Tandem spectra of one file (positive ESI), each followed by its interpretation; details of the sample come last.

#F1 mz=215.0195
215.0196 999 C9H11O2S2+ precursor
199.9956 85
198.9884 42 C8H7O2S2+ loss of CH4
183.0293 46
182.0377 209
181.0318 955 C9H9O2S+ loss of H2S
172.0013 36
171.0477 74 C8H11O2S+ loss of CS
170.0385 43
169.0312 151 C8H9O2S+ loss of CH2S
168.0233 268
167.0162 539 C8H7O2S+ loss of CH4S
155.0161 55 C7H7O2S+ loss of C2H4S
154.0445 41
153.0367 63 C8H9OS+ loss of CH2OS
151.0215 60 C8H7OS+ loss of CH4OS
149.0593 169 C9H9O2+ loss of H2S2
140.0263 56
139.0210 395 C7H7OS+ loss of C2H4OS
137.0594 32
135.0436 33
135.0266 70 C8H7S+ loss of CH4O2S
127.0209 97 C6H7OS+ loss of C3H4OS
125.0416 127 C7H9S+ loss of C2H2O2S
124.0508 60
123.0436 228 C7H7O2+ loss of C2H4S2
121.0647 199 C8H9O+ loss of CH2OS2
121.0113 33
111.0260 184 C6H7S+
107.0494 51 C7H7O+
97.0105 99 C5H5S+
95.0493 51 C6H7O+
92.0605 34
91.0540 128 C7H7+
84.9740 38 C3HOS+
77.0382 44 C6H5+
Result: Ion C9H11O2S2+, likely [M+H]+ of C9H10O2S2; structure open. Confidence 0.83. Retention time: 498 s.
Ranked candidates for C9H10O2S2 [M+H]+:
  CSC1=C(SC)C(=O)C(C)=CC1=O (15%)
  CSC1=CC(=O)C(C)=C(SC)C1=O (in silico) (8%)
  CSC1=CC(=O)C(SC)=C(C)C1=O (in silico) (4%)
  other (73%)

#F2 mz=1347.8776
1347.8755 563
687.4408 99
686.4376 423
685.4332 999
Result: Ion formula C84H126NaO8P2+; adduct and structure open. Another ion of the same compound would help confirm this. Much of the strong signal is not assigned to this ion. Retention time: 1345 s.

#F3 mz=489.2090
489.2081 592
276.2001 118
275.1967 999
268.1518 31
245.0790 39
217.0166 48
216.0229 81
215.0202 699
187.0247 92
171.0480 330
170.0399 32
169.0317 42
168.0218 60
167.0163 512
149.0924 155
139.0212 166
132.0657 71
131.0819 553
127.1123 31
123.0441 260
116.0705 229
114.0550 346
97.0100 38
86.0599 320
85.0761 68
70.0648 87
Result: Small ions: 132.0657 C5H10NO3+, 116.0705 C5H10NO2+, 114.0550 C5H8NO2+, 86.0599 C4H8NO+, 85.0761 C4H9N2+, 70.0648 C4H8N+. Retention time: 469 s.

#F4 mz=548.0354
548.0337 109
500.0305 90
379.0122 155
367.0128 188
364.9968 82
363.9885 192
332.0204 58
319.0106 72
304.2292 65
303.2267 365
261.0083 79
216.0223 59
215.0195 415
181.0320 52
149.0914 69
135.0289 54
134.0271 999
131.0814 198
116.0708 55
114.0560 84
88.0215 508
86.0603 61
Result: Small ions: 149.0914 C5H13N2O3+, 116.0708 C5H10NO2+, 114.0560 C5H8NO2+, 86.0603 C4H8NO+. Retention time: 459 s.

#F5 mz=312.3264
312.3266 999 C20H42NO+ precursor
89.0788 28
88.0755 387 C4H10NO+
Result: Ion formula C20H42NO+; adduct and structure open. Confidence 0.96. Retention time: 1016 s.

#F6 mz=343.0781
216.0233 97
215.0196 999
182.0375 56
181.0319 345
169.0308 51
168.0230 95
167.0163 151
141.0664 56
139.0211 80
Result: Ranked ion formulas (unconfirmed): C14H19N2O4S2+, score 0.34. Retention time: 457 s.

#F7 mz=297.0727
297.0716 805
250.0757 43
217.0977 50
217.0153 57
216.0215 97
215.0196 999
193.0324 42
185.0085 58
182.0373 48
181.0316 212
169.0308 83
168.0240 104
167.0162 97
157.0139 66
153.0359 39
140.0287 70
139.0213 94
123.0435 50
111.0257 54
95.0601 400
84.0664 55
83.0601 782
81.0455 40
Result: Small ions: 95.0601 C5H7N2+, 83.0601 C4H7N2+. Ranked ion formulas (unconfirmed): C13H17N2O2S2+, score 0.40. Retention time: 472 s.

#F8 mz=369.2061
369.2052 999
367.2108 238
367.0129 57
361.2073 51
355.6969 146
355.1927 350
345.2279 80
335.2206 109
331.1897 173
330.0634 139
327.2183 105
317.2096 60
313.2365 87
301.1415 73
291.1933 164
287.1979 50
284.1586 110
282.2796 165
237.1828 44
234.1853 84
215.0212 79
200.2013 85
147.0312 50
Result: Precursor loses H2S to 335.2206, C5H8 to 301.1415. Retention time: 664 s.

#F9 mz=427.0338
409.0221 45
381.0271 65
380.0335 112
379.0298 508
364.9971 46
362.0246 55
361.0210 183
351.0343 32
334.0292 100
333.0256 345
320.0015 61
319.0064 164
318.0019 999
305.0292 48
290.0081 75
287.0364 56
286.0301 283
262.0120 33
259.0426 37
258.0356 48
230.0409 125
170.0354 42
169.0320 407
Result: Likely iron adduct ion: FeC16H19O10+. Confidence 0.67. Retention time: 516 s.

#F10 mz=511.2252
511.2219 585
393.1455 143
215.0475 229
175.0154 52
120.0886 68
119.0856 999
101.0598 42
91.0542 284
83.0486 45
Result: Small ions: 119.0856 C9H11+, 91.0542 C7H7+. Commonly read as 91.0542 (benzyl or tropylium), though other structures fit. Ranked ion formulas (unconfirmed): C28H35N2O5S+, score 0.14. Retention time: 694 s.

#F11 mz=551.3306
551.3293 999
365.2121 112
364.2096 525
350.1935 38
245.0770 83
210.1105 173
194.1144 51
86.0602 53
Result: Small ions: 86.0602 C4H8NO+. Ranked ion formulas (unconfirmed): C27H48N2NaO8+, score 0.09. Retention time: 473 s.

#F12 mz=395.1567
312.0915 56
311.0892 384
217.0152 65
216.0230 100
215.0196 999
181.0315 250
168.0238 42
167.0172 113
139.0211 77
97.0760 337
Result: Small ions: 97.0760 C5H9N2+. Ranked ion formulas (unconfirmed): C17H23N4O7+, score 0.08. Retention time: 548 s.

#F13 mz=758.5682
758.5698 999 C42H81NO8P+ precursor
604.5380 383
603.5356 913 C39H71O4+
195.0036 753 C5H8O6P+
163.1490 83 C12H19+
151.1480 80 C11H19+
149.1344 88
137.1329 78 C10H17+
135.1175 227 C10H15+
123.1171 90 C9H15+
121.1008 200 C9H13+
111.1176 105 C8H15+
109.1017 319 C8H13+
107.0855 125 C8H11+
97.1015 201 C7H13+
95.0855 398 C7H11+
93.0703 97 C7H9+
83.0850 216 C6H11+
81.0699 232 C6H9+
79.0541 54 C6H7+
69.0694 89 C5H9+
67.0543 72 C5H7+
Result: Tentative composition C42H81NO8P+. Retention time: 1038 s.

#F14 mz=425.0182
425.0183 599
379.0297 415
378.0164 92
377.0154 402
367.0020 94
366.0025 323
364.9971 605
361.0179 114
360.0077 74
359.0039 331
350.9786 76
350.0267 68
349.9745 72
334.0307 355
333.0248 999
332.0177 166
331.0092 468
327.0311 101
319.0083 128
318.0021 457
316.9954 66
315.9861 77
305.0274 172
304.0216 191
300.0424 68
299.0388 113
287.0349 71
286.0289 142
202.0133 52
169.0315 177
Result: Precursor loses CH4S to 377.0154, C2H4O2 to 364.9971. Retention time: 510 s.

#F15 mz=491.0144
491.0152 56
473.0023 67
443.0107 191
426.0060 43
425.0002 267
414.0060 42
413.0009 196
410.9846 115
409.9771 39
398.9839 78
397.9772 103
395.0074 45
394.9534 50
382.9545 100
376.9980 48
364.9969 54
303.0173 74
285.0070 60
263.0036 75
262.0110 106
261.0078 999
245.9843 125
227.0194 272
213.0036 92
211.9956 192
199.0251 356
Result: Precursor loses CH4S to 443.0107. Ranked ion formulas (unconfirmed): C17H15O15S+, score 0.18. Retention time: 642 s.

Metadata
Sample origin: Burkholderia cenocepacia
Instrument: impact II
Run details: strain: K56-2; method: positive mode, impact II; genotype: hmgA mutant (pyomelanin-producing); medium: M9 minimal medium
Project: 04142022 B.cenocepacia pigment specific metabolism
